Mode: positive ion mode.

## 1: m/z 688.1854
(97.0297 3)
(151.0387 14) <C8H7O3+>
(162.0532 2) <C7H9NNaO2+>
(190.0500 2) <C10H8NO3+>
(222.0749 4) <C11H12NO4+>
(244.0571 7) <C11H11NNaO4+>
(247.0635 1)
(250.0537 2) <C6H13NNaO8+>
(296.0434 2)
(338.0529 1)
(353.0804 4) <C23H13O4+>
(380.0685 1)
(381.0685 1)
(387.0599 3)
(406.1021 1)
(422.0712 2) <C18H16NO11+>
(446.0748 2) <C11H21NNaO16+>
(463.1126 1)
(464.0991 1) <C15H23NNaO14+>
(467.1144 6) <C19H24NaO12+>
(468.1196 1)
(544.6473 1)
(590.1212 3) <C25H27NaO15+•>
(591.1239 1)
(685.1751 2)
(685.6812 1)
(686.1807 1)
(688.1840 100)
Call: Likely formula C30H35NO16 ([M+Na]+, ion C30H35NNaO16+). Another ion of the same compound would help confirm this. (p = 0.76). tR 3.5 min.

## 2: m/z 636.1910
(97.0288 43) <C5H5O2+>
(98.0317 4)
(121.0280 18) <C7H5O2+>
(151.0362 2)
(162.0548 100) <C9H8NO2+>
(163.0585 11)
(190.0501 59) <C10H8NO3+>
(191.0526 9)
(204.0667 2)
(217.0500 5) <C12H9O4+>
(222.0758 87) <C11H12NO4+>
(223.0802 12)
(253.0715 5)
Call: Tentative composition C29H34NO15+. (p = 0.73). tR 3.5 min.

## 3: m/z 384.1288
(144.0472 5)
(162.0546 100) <C9H8NO2+>
(163.0579 7)
(190.0486 13)
(204.0604 8)
(252.0724 11)
Call: Likely formula C17H21NO9 ([M+H]+, ion C17H22NO9+). A better scan would help confirm this. (p = 0.74). tR 0.7 min.

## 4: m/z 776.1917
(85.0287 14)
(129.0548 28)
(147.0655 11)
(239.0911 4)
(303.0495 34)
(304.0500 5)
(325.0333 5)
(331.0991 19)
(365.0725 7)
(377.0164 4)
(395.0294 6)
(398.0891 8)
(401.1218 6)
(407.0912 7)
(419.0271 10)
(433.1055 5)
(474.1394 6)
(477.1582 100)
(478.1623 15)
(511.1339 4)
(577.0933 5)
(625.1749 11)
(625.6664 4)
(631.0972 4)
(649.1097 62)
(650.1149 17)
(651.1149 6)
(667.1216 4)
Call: By mass alone: 129.0548 C6H9O3+, 85.0287 C4H5O2+. tR 3.6 min.

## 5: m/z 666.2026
(97.0285 33) <C5H5O2+>
(151.0388 42) <C8H7O3+>
(152.0418 4)
(162.0548 96) <C9H8NO2+>
(163.0575 9)
(181.0489 11) <C9H9O4+>
(190.0497 61) <C10H8NO3+>
(191.0543 7)
(222.0757 100) <C11H12NO4+>
(223.0789 13)
(247.0601 26) <C13H11O5+>
(248.0637 5)
(265.0735 4)
(283.0833 4)
(622.0297 9)
Call: Likely formula C30H35NO16 ([M+H]+, ion C30H36NO16+). (p = 0.82). tR 3.5 min.

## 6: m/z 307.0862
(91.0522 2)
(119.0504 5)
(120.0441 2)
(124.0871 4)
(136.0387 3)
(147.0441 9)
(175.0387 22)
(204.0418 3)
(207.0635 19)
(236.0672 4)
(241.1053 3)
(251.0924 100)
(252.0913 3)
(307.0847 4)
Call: Likely metal adduct ion. (p = 0.59). tR 3.1 min.

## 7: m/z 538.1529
(188.0696 7) <C11H10NO2+>
(205.0954 4)
(244.0585 12) <C11H11NNaO4+>
(317.0866 4) <C13H17O9+>
(538.1533 100) <C22H29NNaO13+ precursor>
Call: Likely formula C22H29NO13 ([M+Na]+, ion C22H29NNaO13+). A better scan would help confirm this. (p = 0.79). tR 0.9 min.

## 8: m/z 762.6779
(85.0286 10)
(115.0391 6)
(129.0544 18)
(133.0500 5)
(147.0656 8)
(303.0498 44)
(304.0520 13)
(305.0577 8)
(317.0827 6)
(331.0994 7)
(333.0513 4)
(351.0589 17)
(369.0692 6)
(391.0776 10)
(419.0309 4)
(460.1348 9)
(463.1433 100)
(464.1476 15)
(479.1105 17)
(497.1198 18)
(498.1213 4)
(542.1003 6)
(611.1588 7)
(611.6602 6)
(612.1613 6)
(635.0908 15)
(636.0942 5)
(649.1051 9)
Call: By mass alone: 129.0544 C6H9O3+, 115.0391 C5H7O3+, 85.0286 C4H5O2+. tR 3.6 min.

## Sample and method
Source given for the study: food metagenome
Mass spectrometer: maXis
This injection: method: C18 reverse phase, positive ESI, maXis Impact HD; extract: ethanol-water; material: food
Title: GFOP - Food - Plate1-26;28
